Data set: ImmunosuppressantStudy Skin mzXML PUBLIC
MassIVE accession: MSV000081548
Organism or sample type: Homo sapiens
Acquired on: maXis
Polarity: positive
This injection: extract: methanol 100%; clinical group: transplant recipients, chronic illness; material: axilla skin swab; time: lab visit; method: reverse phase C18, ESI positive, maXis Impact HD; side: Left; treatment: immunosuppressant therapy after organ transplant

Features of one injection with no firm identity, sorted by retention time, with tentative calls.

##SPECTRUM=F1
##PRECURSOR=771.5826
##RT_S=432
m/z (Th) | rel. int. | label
99.0826 | 934 | 
101.1028 | 1566 | 
115.1127 | 4773 | C7H15O+
117.0928 | 4646 | 
118.0949 | 934 | 
137.0553 | 1010 | 
157.1261 | 985 | 
173.1533 | 10000 | 
174.1563 | 2046 | 
175.1330 | 1061 | C9H19O3+
177.1140 | 1262 | 
184.0747 | 2070 | 
189.1106 | 1187 | 
209.1146 | 934 | 
217.1617 | 884 | 
231.1953 | 1843 | C13H27O3+
234.1778 | 959 | 
281.1442 | 934 | 
363.1766 | 1237 | 
408.3414 | 1338 | C29H44O+•
463.2555 | 909 | 
562.3414 | 934 | 
Assignment: Ion formula probably C40H83O13+.
Candidates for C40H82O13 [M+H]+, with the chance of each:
  CCCCOC(C)COC(C)COC(C)COC(C)COC(C)COC(C)COC(C)COC(C)COC(C)COC(C)COC(C)COC(C)CO: 15%
  CCCCOCC(C)OCC(C)OCC(C)OCC(C)OCC(C)OCC(C)OCC(C)OCC(C)OCC(C)OCC(C)OCC(C)OCC(C)O: 11%
  CCCCOCCCOCCCOCCCOCCCOCCCOCCCOCCCOCCCOCCCOCCCOCCCOCCCO: 11%
  CCCCCCCCCCCCCCCCOCCOCCOCCOCCOCCOCCOCCOCCOCCOCCOCCOCCO: 5%
  other: 58%

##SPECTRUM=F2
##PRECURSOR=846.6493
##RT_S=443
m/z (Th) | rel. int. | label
87.0436 | 302 | 
101.0997 | 396 | 
102.1024 | 242 | 
115.1131 | 3582 | 
116.1178 | 736 | 
117.0923 | 1830 | 
118.0978 | 330 | 
157.1200 | 439 | 
159.1405 | 483 | 
173.1545 | 10000 | 
174.1561 | 1296 | 
175.1333 | 698 | C9H19O3+
189.1461 | 297 | 
231.1964 | 2467 | C13H27O3+
232.1995 | 676 | 
233.1765 | 1071 | C15H23NO+•
251.1819 | 374 | 
283.2585 | 236 | 
289.2392 | 264 | 
291.2166 | 330 | 
367.2713 | 231 | 
846.6492 | 3611 | C43H92NO14+ precursor
Assignment: C43H92NO14+; most likely C43H88O14 as [M+NH4]+. No structure assigned. Class: Organooxygen compounds. A better scan would help confirm this.
Candidates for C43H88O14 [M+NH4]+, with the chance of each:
  CCCCOCC(C)OCC(C)OCC(C)OCC(C)OCC(C)OCC(C)OCC(C)OCC(C)OCC(C)OCC(C)OCC(C)OCC(C)OCC(C)O (in silico): 12%
  CCCCOC(C)COC(C)COC(C)COC(C)COC(C)COC(C)COC(C)COC(C)COC(C)COC(C)COC(C)COC(C)COC(C)CO: 7%
  other: 81%

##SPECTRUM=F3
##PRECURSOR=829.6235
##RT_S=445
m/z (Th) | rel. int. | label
59.0518 | 571 | 
101.0897 | 571 | 
106.9600 | 571 | 
109.0690 | 605 | 
115.1128 | 4185 | C7H15O+
116.1131 | 555 | 
117.0930 | 4539 | 
118.0716 | 605 | 
118.0973 | 1277 | 
146.0672 | 588 | 
159.1369 | 538 | 
173.1536 | 10000 | 
174.1568 | 1143 | 
175.1340 | 1882 | C9H19O3+
193.1420 | 571 | 
231.1971 | 1731 | C13H27O3+
232.2009 | 555 | 
236.9651 | 588 | 
251.1855 | 588 | C12H27O5+
259.2013 | 571 | 
377.2302 | 605 | C22H33O5+
827.5431 | 689 | 
Assignment: C43H89O14+; most likely C43H88O14 as [M+H]+. No structure assigned. A better scan would help confirm this.
Candidates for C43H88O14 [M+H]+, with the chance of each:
  CCCCOC(C)COC(C)COC(C)COC(C)COC(C)COC(C)COC(C)COC(C)COC(C)COC(C)COC(C)COC(C)COC(C)CO: 15%
  CCCCOCC(C)OCC(C)OCC(C)OCC(C)OCC(C)OCC(C)OCC(C)OCC(C)OCC(C)OCC(C)OCC(C)OCC(C)OCC(C)O (in silico): 6%
  CCCCOCCCOCCCOCCCOCCCOCCCOCCCOCCCOCCCOCCCOCCCOCCCOCCCOCCCO: 4%
  other: 75%

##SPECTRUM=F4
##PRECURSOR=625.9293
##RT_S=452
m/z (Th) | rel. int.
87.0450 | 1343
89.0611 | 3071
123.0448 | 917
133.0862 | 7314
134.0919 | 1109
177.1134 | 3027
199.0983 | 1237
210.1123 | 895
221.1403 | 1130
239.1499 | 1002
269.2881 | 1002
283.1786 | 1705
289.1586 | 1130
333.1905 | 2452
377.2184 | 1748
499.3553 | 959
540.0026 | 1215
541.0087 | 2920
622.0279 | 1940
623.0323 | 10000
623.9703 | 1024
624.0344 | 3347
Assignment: By mass alone: 123.0448 C7H7O2+, 87.0450 C4H7O2+. Formula: undetermined. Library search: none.

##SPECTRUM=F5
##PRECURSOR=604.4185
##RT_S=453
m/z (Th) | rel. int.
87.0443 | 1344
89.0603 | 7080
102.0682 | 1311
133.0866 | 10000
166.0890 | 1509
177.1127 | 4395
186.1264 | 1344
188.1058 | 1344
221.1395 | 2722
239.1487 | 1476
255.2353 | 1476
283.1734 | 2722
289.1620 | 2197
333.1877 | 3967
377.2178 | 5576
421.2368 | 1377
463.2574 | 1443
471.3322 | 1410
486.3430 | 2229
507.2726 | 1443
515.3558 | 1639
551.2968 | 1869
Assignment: By mass alone: 133.0866 C6H13O3+, 89.0603 C4H9O2+, 87.0443 C4H7O2+. Formula: undetermined. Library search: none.

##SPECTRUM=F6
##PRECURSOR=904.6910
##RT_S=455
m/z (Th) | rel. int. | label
101.0985 | 381 | 
115.0778 | 458 | 
115.1121 | 4795 | C7H15O+
116.1173 | 544 | 
117.0931 | 2991 | 
118.0942 | 451 | 
157.1206 | 497 | 
159.1390 | 528 | C9H19O2+
173.1539 | 10000 | 
174.1571 | 1158 | 
175.1336 | 1010 | C9H19O3+
231.1953 | 3442 | C13H27O3+
232.1993 | 1119 | 
233.1750 | 1135 | C12H25O4+
233.2019 | 482 | 
289.2384 | 979 | C16H33O4+
290.2332 | 497 | C15H32NO4+
291.2185 | 715 | C15H31O5+
309.2288 | 396 | 
405.3201 | 373 | 
888.6584 | 482 | C45H94NO15+ loss of CH4
904.6884 | 6348 | C46H98NO15+ precursor
Assignment: Ion formula probably C46H98NO15+.
Candidates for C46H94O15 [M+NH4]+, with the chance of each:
  CCCCOCC(C)OCC(C)OCC(C)OCC(C)OCC(C)OCC(C)OCC(C)OCC(C)OCC(C)OCC(C)OCC(C)OCC(C)OCC(C)OCC(C)O: 43%
  CCCCOC(C)COC(C)COC(C)COC(C)COC(C)COC(C)COC(C)COC(C)COC(C)COC(C)COC(C)COC(C)COC(C)COC(C)CO: 9%
  other: 48%

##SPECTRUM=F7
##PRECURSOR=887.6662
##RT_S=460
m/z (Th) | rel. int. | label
57.9810 | 1000 | 
97.1025 | 833 | 
101.0980 | 1285 | 
115.1116 | 6025 | C7H15O+
116.1153 | 881 | 
117.0928 | 3572 | 
117.9270 | 857 | 
131.1100 | 905 | 
173.1532 | 10000 | 
174.1573 | 1666 | 
175.1326 | 857 | C9H19O3+
231.1966 | 2549 | C13H27O3+
233.1756 | 1381 | C12H25O4+
290.9519 | 833 | 
291.2169 | 1024 | C15H31O5+
311.2856 | 1047 | 
391.2123 | 881 | C22H31O6+
471.3922 | 857 | 
540.3885 | 928 | 
566.2208 | 1000 | 
587.5421 | 1214 | 
883.6282 | 1500 | 
Assignment: Ion formula probably C46H95O15+. Class: Organooxygen compounds. A better scan would help confirm this.
Candidates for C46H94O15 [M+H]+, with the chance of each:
  CCCCOCC(C)OCC(C)OCC(C)OCC(C)OCC(C)OCC(C)OCC(C)OCC(C)OCC(C)OCC(C)OCC(C)OCC(C)OCC(C)OCC(C)O: 20%
  CCCCOC(C)COC(C)COC(C)COC(C)COC(C)COC(C)COC(C)COC(C)COC(C)COC(C)COC(C)COC(C)COC(C)COC(C)CO: 17%
  other: 63%

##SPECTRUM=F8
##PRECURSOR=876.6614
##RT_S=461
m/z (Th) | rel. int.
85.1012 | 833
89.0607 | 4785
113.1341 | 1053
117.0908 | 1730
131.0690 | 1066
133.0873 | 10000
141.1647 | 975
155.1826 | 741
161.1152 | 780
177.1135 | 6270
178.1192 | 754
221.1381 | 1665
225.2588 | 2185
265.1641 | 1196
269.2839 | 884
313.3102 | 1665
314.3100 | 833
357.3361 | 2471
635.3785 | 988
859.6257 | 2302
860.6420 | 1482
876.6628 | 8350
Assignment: Ion formula C44H94NO15+; adduct and structure open.

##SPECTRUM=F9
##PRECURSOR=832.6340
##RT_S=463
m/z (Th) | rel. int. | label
89.0603 | 6650 | C4H9O2+
91.0643 | 764 | 
117.0910 | 1750 | C6H13O2+
125.1338 | 820 | 
127.1479 | 792 | C9H19+
131.0749 | 958 | 
133.0869 | 10000 | C6H13O3+
155.1826 | 889 | 
175.0999 | 1083 | C11H13NO+•
177.1123 | 9668 | C8H17O4+
184.0782 | 903 | 
195.1249 | 792 | 
219.1212 | 792 | 
221.1371 | 1570 | C10H21O5+
225.2611 | 2876 | 
265.1642 | 820 | C12H25O6+
309.1874 | 1028 | 
313.3112 | 2654 | C20H41O2+
357.3324 | 1472 | 
815.6046 | 1931 | C42H87O14+ loss of NH3
816.6102 | 875 | 
832.6324 | 6475 | C42H90NO14+ precursor
Assignment: C42H90NO14+; most likely C42H86O14 as [M+NH4]+. No structure assigned.
Candidates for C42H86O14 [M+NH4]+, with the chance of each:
  CCCCCCCCCCCCCCCCOCCOCCOCCOCCOCCOCCOCCOCCOCCOCCOCCOCCOCCO: 26%
  other: 74%

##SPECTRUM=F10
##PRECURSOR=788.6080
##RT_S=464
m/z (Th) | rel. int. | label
87.0444 | 1465 | C4H7O2+
89.0601 | 6738 | C4H9O2+
117.0910 | 2969 | C6H13O2+
133.0643 | 938 | C9H9O+
133.0869 | 10000 | C6H13O3+
155.1800 | 1660 | C11H23+
169.1935 | 1016 | 
177.1124 | 6816 | C8H17O4+
184.0742 | 2207 | C9H12O4+•
221.1350 | 1387 | 
225.2538 | 996 | 
269.2826 | 1680 | C18H37O+
283.1761 | 1074 | C12H27O7+
309.1833 | 1113 | C21H25O2+
313.3090 | 2285 | C20H41O2+
314.3123 | 1406 | 
357.3337 | 2051 | 
547.3323 | 938 | C24H51O13+
548.3262 | 1367 | C23H50NO13+
771.5827 | 1582 | C40H83O13+ loss of NH3
772.5833 | 1367 | C39H82NO13+ loss of CH4
788.6121 | 4609 | C40H86NO13+ precursor
Assignment: C40H86NO13+; most likely C40H82O13 as [M+NH4]+. No structure assigned.
Candidates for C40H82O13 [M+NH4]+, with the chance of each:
  CCCCCCCCCCCCCCCCOCCOCCOCCOCCOCCOCCOCCOCCOCCOCCOCCOCCO: 38%
  other: 62%

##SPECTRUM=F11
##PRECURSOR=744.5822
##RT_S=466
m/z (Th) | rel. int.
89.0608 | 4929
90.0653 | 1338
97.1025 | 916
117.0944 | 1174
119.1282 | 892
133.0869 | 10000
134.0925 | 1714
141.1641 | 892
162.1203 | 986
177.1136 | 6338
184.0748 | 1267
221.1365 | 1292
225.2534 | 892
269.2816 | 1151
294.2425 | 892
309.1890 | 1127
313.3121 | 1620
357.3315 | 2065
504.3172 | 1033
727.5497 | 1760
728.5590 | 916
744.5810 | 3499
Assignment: Ion formula probably C38H82NO12+. A better scan would help confirm this.

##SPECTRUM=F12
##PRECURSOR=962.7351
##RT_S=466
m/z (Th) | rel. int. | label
99.0906 | 351 | 
101.0993 | 555 | 
115.0799 | 421 | 
115.1128 | 3594 | C7H15O+
116.1160 | 379 | 
117.0921 | 1677 | 
118.0958 | 379 | 
173.1548 | 10000 | 
174.1575 | 1522 | 
175.1341 | 2280 | 
191.1290 | 393 | 
231.1963 | 3550 | C13H27O3+
232.1992 | 491 | 
233.1755 | 1775 | C12H25O4+
289.2358 | 1333 | C16H33O4+
291.2250 | 618 | 
309.2358 | 386 | 
347.2820 | 604 | 
405.3312 | 372 | 
495.3659 | 379 | 
946.7095 | 477 | C48H100NO16+ loss of CH4
962.7318 | 6357 | C49H104NO16+ precursor
Assignment: Ion formula probably C49H104NO16+.
Candidates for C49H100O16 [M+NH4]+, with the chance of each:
  CCCCOCC(C)OCC(C)OCC(C)OCC(C)OCC(C)OCC(C)OCC(C)OCC(C)OCC(C)OCC(C)OCC(C)OCC(C)OCC(C)OCC(C)OCC(C)O (in silico): 13%
  other: 87%

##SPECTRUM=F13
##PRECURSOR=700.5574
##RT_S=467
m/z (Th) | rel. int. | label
89.0606 | 5078 | C4H9O2+
109.0670 | 996 | 
113.1348 | 1152 | 
117.0921 | 2227 | 
133.0870 | 10000 | C6H13O3+
169.1927 | 1484 | 
175.0968 | 1191 | C8H15O4+
177.1123 | 6035 | C8H17O4+
178.1185 | 1289 | 
221.1382 | 2754 | C10H21O5+
225.2594 | 1719 | 
239.1468 | 1016 | 
265.1639 | 1094 | C12H25O6+
269.2849 | 1230 | C18H37O+
313.3107 | 2480 | C20H41O2+
327.2066 | 1113 | 
401.2332 | 1016 | 
415.2601 | 1406 | 
459.2771 | 1934 | 
683.5352 | 1738 | 
684.5317 | 1465 | 
700.5579 | 3164 | C36H78NO11+ precursor
Assignment: Ion formula probably C36H78NO11+. A better scan would help confirm this.
Candidates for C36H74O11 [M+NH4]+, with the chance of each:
  CCCCCCCCCCCCCCCCOCCOCCOCCOCCOCCOCCOCCOCCOCCOCCO: 27%
  CCCCCCCCOCCOCCOCCOCCOCCOCCOCCOCCOCCOCCOCCCCCCCC: 6%
  other: 67%

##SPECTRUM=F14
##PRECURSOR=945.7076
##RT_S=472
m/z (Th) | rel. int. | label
97.1024 | 690 | 
99.0806 | 632 | C6H11O+
115.0739 | 804 | 
115.1129 | 4561 | 
115.1540 | 1035 | 
116.0810 | 651 | 
116.1147 | 1265 | 
117.0916 | 4941 | C6H13O2+
173.1149 | 671 | 
173.1539 | 10000 | 
174.1564 | 1591 | 
175.1336 | 1265 | C9H19O3+
185.0820 | 671 | C9H13O4+
192.1599 | 690 | 
231.1946 | 2949 | C13H27O3+
233.1739 | 1169 | C12H25O4+
278.1438 | 690 | 
291.2100 | 1130 | C22H27+
292.1895 | 632 | 
309.2266 | 996 | C15H33O6+
587.5445 | 843 | 
891.5413 | 632 | 
Assignment: Ion formula probably C49H101O16+.
Candidates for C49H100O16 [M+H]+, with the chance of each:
  CC(C)COC(C)COC(C)COC(C)COC(C)COC(C)COC(C)COC(C)COC(C)COC(C)COC(C)COC(C)COC(C)COC(C)COC(C)COC(C)CO: 21%
  CCCCOC(C)COC(C)COC(C)COC(C)COC(C)COC(C)COC(C)COC(C)COC(C)COC(C)COC(C)COC(C)COC(C)COC(C)COC(C)CO: 17%
  other: 62%

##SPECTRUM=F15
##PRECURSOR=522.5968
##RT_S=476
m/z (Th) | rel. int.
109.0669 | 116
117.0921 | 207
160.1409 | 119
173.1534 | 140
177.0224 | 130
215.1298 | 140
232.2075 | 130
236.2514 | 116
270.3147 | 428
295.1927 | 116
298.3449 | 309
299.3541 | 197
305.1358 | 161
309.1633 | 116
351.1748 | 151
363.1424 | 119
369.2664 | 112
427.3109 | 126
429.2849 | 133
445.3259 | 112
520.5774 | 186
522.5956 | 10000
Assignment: Ion formula C36H76N+; adduct and structure open.

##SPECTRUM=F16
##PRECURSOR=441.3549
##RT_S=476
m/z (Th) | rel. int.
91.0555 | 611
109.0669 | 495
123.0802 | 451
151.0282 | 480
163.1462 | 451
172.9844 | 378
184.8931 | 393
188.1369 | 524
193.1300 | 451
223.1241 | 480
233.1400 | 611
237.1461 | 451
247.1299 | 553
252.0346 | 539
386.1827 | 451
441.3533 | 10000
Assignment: Ion formula C24H50NaO5+; adduct and structure open. Another ion of the same compound would help confirm this.

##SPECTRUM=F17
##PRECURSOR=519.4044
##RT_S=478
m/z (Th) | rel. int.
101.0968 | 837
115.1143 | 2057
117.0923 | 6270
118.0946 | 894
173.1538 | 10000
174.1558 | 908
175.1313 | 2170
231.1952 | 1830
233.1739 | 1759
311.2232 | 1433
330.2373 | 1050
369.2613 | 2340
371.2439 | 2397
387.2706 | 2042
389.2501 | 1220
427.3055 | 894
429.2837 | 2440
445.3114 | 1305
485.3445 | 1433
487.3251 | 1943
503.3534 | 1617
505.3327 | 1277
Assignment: Ion formula probably C32H55O5+. A better scan would help confirm this.

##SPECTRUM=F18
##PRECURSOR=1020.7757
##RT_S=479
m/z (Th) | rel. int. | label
101.0964 | 215 | 
115.0770 | 224 | 
115.1125 | 3503 | C7H15O+
116.1156 | 307 | 
117.0919 | 2196 | C6H13O2+
157.1232 | 318 | 
159.1375 | 228 | 
173.1544 | 10000 | 
174.1575 | 1011 | 
175.1337 | 1188 | C9H19O3+
176.1389 | 209 | 
231.1958 | 3149 | C13H27O3+
232.1994 | 417 | 
233.1747 | 897 | C12H25O4+
289.2373 | 839 | C16H33O4+
291.2167 | 296 | 
347.2803 | 473 | C19H39O5+
1003.7456 | 433 | C52H107O17+ loss of NH3
1020.7751 | 7207 | C52H110NO17+ precursor
Assignment: Ion formula probably C52H110NO17+.
Candidates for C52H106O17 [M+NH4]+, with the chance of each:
  CCCCOCC(C)OCC(C)OCC(C)OCC(C)OCC(C)OCC(C)OCC(C)OCC(C)OCC(C)OCC(C)OCC(C)OCC(C)OCC(C)OCC(C)OCC(C)OCC(C)O: 48%
  other: 52%

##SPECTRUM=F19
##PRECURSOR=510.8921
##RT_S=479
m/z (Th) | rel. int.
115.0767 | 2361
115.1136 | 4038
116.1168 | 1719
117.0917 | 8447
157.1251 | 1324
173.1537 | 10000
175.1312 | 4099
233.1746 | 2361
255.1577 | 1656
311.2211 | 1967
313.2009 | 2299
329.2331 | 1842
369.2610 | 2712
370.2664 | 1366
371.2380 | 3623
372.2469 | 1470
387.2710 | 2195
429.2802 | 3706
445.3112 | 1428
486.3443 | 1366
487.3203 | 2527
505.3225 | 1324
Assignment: By mass alone: 117.0917 C6H13O2+. Formula: undetermined. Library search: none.

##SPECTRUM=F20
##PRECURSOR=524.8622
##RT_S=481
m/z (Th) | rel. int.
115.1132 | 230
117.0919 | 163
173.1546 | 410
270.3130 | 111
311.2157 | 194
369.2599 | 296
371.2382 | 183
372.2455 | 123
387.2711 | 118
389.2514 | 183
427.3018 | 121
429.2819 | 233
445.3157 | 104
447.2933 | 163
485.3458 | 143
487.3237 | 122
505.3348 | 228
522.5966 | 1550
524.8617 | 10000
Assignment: By mass alone: 117.0919 C6H13O2+. Formula: undetermined. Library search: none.

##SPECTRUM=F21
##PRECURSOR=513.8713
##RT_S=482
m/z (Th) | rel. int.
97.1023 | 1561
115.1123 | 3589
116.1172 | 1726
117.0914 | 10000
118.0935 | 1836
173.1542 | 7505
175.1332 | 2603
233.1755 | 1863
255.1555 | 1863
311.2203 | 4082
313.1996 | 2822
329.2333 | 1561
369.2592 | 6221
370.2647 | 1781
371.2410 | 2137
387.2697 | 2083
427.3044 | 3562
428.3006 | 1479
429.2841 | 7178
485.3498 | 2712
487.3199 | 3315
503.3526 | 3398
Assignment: By mass alone: 117.0914 C6H13O2+, 115.1123 C7H15O+. Formula: undetermined. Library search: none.

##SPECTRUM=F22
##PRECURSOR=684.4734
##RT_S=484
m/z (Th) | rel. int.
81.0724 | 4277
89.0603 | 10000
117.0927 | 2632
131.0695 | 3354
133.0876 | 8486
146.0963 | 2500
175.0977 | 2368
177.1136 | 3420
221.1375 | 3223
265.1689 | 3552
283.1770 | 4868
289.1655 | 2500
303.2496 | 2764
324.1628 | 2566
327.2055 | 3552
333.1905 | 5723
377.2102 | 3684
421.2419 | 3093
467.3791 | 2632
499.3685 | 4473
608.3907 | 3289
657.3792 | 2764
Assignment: By mass alone: 146.0963 C10H12N+, 89.0603 C4H9O2+. Formula: undetermined. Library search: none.
